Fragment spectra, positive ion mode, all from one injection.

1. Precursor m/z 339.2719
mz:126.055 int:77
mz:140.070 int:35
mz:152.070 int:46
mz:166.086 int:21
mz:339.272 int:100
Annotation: Likely formula C20H35NO3 ([M+H]+, ion C20H36NO3+). The selected precursor is its M+1 isotope peak. (p = 0.81). Observed at 13.9 min.

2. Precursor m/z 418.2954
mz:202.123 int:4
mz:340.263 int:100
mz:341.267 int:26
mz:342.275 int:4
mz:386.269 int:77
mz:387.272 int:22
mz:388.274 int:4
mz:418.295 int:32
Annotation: Mass differences fit CH4O to 386.269. Fragment formulas: 386.269 C24H36NO3+, 340.263 C23H34NO+, 202.123 C13H16NO+. Best ion formula, uncertain: C25H40NO4+. (p = 0.82). Observed at 14.0 min.

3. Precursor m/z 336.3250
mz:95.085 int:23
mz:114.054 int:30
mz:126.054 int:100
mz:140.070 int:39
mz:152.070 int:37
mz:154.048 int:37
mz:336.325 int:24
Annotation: Low-mass fragments fit 114.054 C5H8NO2+, 95.085 C7H11+. No confident formula. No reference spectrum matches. Observed at 14.5 min.

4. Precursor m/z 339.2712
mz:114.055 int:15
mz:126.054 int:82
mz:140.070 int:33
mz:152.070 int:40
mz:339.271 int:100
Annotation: Best ion formula, uncertain: C20H36NO3+. The selected precursor is its M+1 isotope peak. (p = 0.57). Observed at 14.7 min.

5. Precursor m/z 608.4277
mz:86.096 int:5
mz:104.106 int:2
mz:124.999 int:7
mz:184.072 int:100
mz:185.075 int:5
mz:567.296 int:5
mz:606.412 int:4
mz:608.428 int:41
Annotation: Assigned ions: 124.999 C2H6O4P+, 86.096 C5H12N+. Likely the lipid PC 23:0 (C31H62NO8P, [M+H]+). (p = 0.87). Observed at 14.8 min.

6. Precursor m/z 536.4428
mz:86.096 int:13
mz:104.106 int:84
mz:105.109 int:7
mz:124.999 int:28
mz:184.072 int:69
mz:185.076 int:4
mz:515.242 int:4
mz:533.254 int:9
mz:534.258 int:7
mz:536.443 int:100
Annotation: Fragment formulas: 124.999 C2H6O4P+, 104.106 C5H14NO+, 86.096 C5H12N+. Likely formula C29H62NO5P ([M+H]+, ion C29H63NO5P+). (p = 0.80). Observed at 15.8 min.
Ranked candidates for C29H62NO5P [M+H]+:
6% CCCCCCCCCCCCCCCCCCCCCCC(O)COP(=O)([O-])OCC[N+](C)(C)C (in silico)
4% CCCCCCCCCCCCCCCCCCCCC(COP(=O)([O-])OCC[N+](C)(C)C)OCC (in silico)
3% CCCCCCCCCCCCCCCCCCCCCC(CO)COP(=O)([O-])OCC[N+](C)(C)C (in silico)
3% CCCCCCCCCCCCCCCCCCCCCC(COP(=O)([O-])OCC[N+](C)(C)C)OC (in silico)
84% something else

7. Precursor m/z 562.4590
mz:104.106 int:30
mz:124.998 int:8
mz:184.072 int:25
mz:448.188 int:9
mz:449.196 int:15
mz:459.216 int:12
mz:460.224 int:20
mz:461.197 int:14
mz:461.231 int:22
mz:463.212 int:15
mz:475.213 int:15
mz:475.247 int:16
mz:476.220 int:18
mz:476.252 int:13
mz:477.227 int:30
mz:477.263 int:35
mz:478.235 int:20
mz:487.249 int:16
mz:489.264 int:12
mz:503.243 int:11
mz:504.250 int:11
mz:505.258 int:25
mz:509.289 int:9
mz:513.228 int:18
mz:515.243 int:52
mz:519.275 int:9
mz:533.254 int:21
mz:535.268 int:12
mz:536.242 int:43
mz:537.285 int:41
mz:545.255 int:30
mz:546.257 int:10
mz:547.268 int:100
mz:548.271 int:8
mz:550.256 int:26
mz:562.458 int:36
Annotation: Fragment formulas: 124.998 C2H6O4P+, 104.106 C5H14NO+. Best ion formula, uncertain: C31H65NO5P+. Much of the strong signal is not assigned to this ion. Observed at 15.9 min.

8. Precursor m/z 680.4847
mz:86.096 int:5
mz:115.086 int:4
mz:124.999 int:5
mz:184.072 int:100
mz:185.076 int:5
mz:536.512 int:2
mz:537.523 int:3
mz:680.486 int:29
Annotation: Fragments: 124.999 C2H6O4P+, 86.096 C5H12N+. Best ion formula, uncertain: C35H71NO9P+. (p = 0.68). Observed at 16.5 min.

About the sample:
Species: Dictyonella (sponge)
Study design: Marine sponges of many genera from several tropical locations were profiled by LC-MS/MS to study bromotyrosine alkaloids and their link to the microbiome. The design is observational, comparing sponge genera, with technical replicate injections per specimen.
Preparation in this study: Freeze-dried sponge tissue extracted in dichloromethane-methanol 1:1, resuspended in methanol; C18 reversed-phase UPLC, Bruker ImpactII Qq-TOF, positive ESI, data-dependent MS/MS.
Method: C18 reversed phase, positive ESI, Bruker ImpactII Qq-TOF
Extract: dichloromethane-methanol (1:1)
Setting: Solomon Islands
Material: frozen sponge tissue
Data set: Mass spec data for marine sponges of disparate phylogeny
